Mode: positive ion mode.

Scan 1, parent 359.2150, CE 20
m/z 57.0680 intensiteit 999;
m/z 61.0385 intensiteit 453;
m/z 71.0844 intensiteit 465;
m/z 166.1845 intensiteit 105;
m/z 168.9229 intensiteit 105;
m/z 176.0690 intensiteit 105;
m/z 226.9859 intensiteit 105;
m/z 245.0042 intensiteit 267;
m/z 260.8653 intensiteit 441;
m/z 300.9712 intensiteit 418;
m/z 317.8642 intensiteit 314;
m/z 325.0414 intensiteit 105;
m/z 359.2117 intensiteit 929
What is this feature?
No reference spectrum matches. Candidate ion formulas, none certain: C17H31N2O6+, score 0.13. Fragments with one fitting formula: 71.0844 C5H11+, 57.0680 C4H9+. Eluted at 1327 s.

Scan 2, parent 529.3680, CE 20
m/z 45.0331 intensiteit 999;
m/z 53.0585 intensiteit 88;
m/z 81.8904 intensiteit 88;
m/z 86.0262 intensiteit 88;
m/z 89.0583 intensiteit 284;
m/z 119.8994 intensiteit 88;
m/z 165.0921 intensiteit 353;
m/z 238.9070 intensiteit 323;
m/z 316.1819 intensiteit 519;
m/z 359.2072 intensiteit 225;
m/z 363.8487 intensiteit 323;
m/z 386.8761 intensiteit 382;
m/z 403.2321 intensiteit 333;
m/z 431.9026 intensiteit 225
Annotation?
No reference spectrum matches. Formula: undetermined. Fragments with one fitting formula: 89.0583 C4H9O2+, 45.0331 C2H5O+. Eluted at 1327 s.

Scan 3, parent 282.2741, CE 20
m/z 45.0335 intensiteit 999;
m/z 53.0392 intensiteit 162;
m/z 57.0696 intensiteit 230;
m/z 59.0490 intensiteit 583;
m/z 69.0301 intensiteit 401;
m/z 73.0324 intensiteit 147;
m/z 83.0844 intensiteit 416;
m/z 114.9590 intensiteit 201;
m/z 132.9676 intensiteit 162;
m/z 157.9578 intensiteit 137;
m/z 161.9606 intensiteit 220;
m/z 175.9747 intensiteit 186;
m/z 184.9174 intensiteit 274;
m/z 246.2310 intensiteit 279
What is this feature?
Ion formula probably C18H36NO+. This scan alone may not settle the call. Eluted at 1327 s.
Assigned peaks: 83.0844 = C6H11+ (C12H25NO lost); 59.0490 = C3H7O+; 57.0696 = C4H9+; 53.0392 = C4H5+; 45.0335 = C2H5O+

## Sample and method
Organism: Homo sapiens
Instrument: Bruker TIMS tof MS
Study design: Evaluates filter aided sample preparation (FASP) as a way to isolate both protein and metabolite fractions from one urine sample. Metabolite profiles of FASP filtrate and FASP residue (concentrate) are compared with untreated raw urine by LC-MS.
Material: urine
Extract: untreated raw urine
Sample: chromatography: Reversed phase; Bruker Intensity Solo 1.8 C18-2 (2.1 × 100 mm 1.8 μm 90 Å); sample source: Urine
Dataset: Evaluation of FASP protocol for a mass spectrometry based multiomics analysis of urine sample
